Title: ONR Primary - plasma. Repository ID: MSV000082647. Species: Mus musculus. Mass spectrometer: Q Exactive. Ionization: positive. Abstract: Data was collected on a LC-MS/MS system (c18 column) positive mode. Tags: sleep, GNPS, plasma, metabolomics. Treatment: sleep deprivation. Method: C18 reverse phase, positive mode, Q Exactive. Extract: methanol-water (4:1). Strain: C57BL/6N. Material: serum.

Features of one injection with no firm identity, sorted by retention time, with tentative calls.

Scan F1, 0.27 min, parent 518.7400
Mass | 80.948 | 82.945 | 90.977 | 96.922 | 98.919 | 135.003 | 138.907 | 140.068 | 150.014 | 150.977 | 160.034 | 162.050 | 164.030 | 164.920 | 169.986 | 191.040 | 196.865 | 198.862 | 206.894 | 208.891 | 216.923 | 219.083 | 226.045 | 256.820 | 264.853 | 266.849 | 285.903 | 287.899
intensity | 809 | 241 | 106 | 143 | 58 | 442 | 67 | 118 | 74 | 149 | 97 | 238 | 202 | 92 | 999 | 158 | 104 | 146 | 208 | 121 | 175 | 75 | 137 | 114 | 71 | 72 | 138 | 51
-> Reads as inorganic or metal-containing ion. Confidence 0.80.

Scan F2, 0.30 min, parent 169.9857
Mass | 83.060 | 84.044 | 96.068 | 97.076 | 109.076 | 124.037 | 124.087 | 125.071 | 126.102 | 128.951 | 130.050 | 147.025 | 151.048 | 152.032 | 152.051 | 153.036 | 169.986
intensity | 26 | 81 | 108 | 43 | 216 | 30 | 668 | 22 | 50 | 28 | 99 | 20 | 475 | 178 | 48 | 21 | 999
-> Unknown.

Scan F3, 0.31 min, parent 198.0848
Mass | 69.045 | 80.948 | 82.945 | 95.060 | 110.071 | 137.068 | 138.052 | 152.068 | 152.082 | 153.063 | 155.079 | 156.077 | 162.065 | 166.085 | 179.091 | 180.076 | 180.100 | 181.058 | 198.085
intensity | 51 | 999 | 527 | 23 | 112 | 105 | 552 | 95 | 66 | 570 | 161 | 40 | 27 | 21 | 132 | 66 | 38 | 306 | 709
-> [M+Na]+ of C6H13N3O3: Citrulline, NC(=O)NCCCC(N)C(=O)O. Class: Carboxylic acids and derivatives. Confidence 0.94.
Peak formulas, by exact mass: 198.085: precursor; 181.058: C6H10N2NaO3+ (loss of NH3); 155.079: C5H12N2NaO2+ (loss of HNCO); 153.063: C5H10N2NaO2+ (loss of CH3NO); 138.052: C5H9NNaO2+ (loss of CH4N2O); 137.068: C5H10N2NaO+ (loss of CH3NO2); 110.071: C5H8N3+ (loss of CH5NaO3); 69.045: C3H5N2+ (loss of C3H8NNaO3)
Structure candidates for C6H13N3O3 [M+Na]+, most likely first: Citrulline, NC(=O)NCCCC(N)C(=O)O, p=94%; none of these, p=6%

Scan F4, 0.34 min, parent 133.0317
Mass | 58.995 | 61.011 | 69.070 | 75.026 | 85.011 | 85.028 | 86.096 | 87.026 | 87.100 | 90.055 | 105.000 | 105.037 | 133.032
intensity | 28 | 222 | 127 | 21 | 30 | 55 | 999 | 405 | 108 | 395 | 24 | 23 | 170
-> Neutral losses: CH2O2 to 87.026. Small ions: 85.028 C4H5O2+, 69.070 C5H9+.

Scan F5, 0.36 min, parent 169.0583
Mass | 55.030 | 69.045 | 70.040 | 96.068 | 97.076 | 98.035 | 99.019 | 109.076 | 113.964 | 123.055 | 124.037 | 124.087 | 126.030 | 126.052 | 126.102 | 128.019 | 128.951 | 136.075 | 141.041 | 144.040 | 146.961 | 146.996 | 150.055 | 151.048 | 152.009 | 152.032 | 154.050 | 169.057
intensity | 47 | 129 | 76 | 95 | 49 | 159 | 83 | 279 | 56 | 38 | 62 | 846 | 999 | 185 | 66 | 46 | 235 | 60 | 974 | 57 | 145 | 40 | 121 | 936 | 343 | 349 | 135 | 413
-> Composition C5H10N2NaO3+; not identified further.

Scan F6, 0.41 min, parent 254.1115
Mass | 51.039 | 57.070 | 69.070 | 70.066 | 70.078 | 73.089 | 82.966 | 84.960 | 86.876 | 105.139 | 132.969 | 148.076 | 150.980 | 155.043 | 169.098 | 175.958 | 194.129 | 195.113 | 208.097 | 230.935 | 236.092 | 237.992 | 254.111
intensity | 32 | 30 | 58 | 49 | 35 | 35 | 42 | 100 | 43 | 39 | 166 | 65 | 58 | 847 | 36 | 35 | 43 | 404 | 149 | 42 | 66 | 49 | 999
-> Tentative composition C9H17N3NaO4+. Another ion of the same compound would help confirm this. Confidence 0.78.
Peak formulas, by exact mass: 254.111: precursor; 169.098: C8H13N2O2+ (loss of CH4NNaO2); 155.043: C4H8N2NaO3+ (loss of C5H9NO); 70.066: C4H8N+ (loss of C5H9N2NaO4); 69.070: C5H9+ (loss of C4H8N3NaO4)

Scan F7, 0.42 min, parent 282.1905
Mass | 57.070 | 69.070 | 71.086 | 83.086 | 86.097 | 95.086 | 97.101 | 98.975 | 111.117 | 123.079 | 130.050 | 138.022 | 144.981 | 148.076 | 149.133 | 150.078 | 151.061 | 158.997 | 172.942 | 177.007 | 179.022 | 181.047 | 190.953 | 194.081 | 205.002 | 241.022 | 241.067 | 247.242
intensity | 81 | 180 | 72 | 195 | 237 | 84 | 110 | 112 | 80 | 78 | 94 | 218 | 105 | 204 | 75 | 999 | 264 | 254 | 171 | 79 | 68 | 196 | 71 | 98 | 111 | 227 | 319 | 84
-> Small ions: 151.061 C6H7N4O+, 149.133 C11H17+, 97.101 C7H13+, 95.086 C7H11+, 86.097 C5H12N+, 83.086 C6H11+, 71.086 C5H11+, 69.070 C5H9+, 57.070 C4H9+. Possible markers: 86.097 (leucine or isoleucine immonium).

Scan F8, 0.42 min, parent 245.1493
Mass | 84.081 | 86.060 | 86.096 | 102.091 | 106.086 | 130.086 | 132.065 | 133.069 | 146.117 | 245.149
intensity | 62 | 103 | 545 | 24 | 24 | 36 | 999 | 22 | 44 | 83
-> Likely CC(C)CC(N)C(=O)N1CC(O)CC1C(=O)O or a close isomer (C11H20N2O4, [M+H]+). Class: Carboxylic acids and derivatives. Confidence 0.70.
Peak formulas, by exact mass: 245.149: precursor; 146.117: C7H16NO2+ (loss of C4H5NO2); 132.065: C5H10NO3+ (loss of C6H11NO); 86.096: C5H12N+ (loss of C6H9NO4); 86.060: C4H8NO+ (loss of C7H13NO3); 84.081: C5H10N+ (loss of C6H11NO4)
Structure candidates for C11H20N2O4 [M+H]+, most likely first: CC(C)CC(N)C(=O)N1CC(O)CC1C(=O)O, p=70%; isoleucyl-hydroxyproline, CCC(C)C(N)C(=O)N1CC(O)CC1C(=O)O, p=13%; none of these, p=17%

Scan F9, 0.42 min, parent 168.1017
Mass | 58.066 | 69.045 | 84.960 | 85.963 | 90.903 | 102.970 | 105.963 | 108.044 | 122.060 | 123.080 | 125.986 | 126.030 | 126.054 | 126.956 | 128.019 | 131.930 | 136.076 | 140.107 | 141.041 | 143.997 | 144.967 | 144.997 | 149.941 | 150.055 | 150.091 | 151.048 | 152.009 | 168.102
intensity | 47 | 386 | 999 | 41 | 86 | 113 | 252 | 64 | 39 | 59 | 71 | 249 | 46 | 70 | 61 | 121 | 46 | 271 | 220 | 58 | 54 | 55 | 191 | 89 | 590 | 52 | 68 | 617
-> C9H14NO2+; most likely C9H13NO2 as [M+H]+. No structure assigned. Much of the strong signal is not assigned to this ion.

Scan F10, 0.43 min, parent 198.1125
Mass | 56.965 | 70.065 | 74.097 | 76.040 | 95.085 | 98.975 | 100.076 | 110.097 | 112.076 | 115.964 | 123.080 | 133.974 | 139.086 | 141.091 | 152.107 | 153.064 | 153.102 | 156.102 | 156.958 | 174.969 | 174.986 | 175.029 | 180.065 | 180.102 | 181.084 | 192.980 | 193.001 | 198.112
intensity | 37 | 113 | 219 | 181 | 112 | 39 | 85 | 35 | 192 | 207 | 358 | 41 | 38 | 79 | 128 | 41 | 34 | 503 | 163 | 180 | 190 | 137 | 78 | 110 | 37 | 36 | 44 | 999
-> Tentative composition C10H16NO3+. Class: Carboxylic acids and derivatives. Confidence 0.69.
Peak formulas, by exact mass: 198.112: precursor; 180.102: C10H14NO2+ (loss of H2O); 156.102: C8H14NO2+ (loss of C2H2O); 152.107: C9H14NO+ (loss of CH2O2); 141.091: C8H13O2+ (loss of C2H3NO); 123.080: C8H11O+ (loss of C2H5NO2); 112.076: C6H10NO+ (loss of C4H6O2); 110.097: C7H12N+ (loss of C3H4O3); 100.076: C5H10NO+ (loss of C5H6O2); 95.085: C7H11+ (loss of C3H5NO3); 76.040: C2H6NO2+ (loss of C8H10O); 74.097: C4H12N+ (loss of C6H4O3); 70.065: C4H8N+ (loss of C6H8O3)

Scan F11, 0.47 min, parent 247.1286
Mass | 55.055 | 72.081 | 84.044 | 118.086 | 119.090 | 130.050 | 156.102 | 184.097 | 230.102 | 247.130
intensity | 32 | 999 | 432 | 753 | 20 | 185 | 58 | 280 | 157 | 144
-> [M+H]+ of C10H18N2O5, probably gamma-glutamylvaline, CC(C)C(NC(=O)CCC(N)C(=O)O)C(=O)O. Class: Carboxylic acids and derivatives. Confidence 0.71.
Peak formulas, by exact mass: 247.130: precursor; 230.102: C10H16NO5+ (loss of NH3); 184.097: C9H14NO3+ (loss of CH5NO2); 156.102: C8H14NO2+ (loss of C2H5NO3); 130.050: C5H8NO3+ from *C(=O)CCC(N)C(=O)O; 118.086: C5H12NO2+ from *NC(C(=O)O)C(C)C; 84.044: C4H6NO+ (loss of C6H13NO4); 72.081: C4H10N+ valine immonium
Structure candidates for C10H18N2O5 [M+H]+, most likely first: gamma-glutamylvaline, CC(C)C(NC(=O)CCC(N)C(=O)O)C(=O)O, p=71%; 2-amino-5-[[(1S)-1-carboxybutyl]amino]-5-oxopentanoic acid, CCCC(NC(=O)CCC(N)C(=O)O)C(=O)O, p=4%; none of these, p=25%

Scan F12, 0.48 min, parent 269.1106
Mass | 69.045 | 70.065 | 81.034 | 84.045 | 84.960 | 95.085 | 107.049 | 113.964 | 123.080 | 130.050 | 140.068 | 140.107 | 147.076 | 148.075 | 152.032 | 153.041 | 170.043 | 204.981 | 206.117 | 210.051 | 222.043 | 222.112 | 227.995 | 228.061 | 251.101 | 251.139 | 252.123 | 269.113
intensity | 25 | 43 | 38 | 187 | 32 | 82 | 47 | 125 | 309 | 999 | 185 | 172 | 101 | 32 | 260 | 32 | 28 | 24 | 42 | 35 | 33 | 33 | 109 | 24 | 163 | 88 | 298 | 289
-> Tentatively gamma-glutamylvaline, CC(C)C(NC(=O)CCC(N)C(=O)O)C(=O)O (C10H18N2O5, [M+Na]+). Class: Carboxylic acids and derivatives. Another ion of the same compound would help confirm this. Confidence 0.65.
Peak formulas, by exact mass: 269.113: precursor; 251.101: C10H16N2NaO4+ (loss of H2O); 152.032: C5H7NNaO3+ (loss of C5H11NO2); 147.076: C5H11N2O3+ (loss of C5H7NaO2); 140.107: C8H14NO+ (loss of C2H4NNaO4); 140.068: C5H11NNaO2+ (loss of C5H7NO3); 130.050: C5H8NO3+ (loss of C5H10NNaO2); 123.080: C8H11O+ (loss of C2H7N2NaO4); 107.049: C7H7O+ (loss of C3H11N2NaO4); 95.085: C7H11+ (loss of C3H7N2NaO5); 84.045: C4H6NO+ (loss of C6H12NNaO4); 70.065: C4H8N+ (loss of C6H10NNaO5)

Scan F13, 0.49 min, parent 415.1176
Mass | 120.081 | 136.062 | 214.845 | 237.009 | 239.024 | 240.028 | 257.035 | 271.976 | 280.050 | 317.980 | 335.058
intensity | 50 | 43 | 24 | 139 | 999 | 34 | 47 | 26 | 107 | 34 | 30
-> No confident match or formula.

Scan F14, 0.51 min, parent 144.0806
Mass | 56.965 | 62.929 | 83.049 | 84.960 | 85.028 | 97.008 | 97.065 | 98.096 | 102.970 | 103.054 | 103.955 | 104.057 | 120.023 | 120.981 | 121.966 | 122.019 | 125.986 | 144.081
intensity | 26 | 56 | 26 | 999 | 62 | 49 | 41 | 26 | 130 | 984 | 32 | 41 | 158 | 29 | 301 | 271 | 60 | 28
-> Tentative composition C10H10N+. Much of the strong signal is not assigned to this ion.

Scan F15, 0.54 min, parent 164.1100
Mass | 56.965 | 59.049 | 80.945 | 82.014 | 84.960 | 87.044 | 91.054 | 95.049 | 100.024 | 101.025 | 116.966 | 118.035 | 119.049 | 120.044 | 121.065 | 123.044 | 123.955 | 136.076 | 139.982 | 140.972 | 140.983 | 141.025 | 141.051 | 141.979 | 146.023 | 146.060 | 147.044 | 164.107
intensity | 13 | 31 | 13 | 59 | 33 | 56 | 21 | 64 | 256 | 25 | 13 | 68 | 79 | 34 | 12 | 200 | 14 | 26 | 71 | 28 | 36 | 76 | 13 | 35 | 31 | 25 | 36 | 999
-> Small ions: 59.049 C3H7O+.
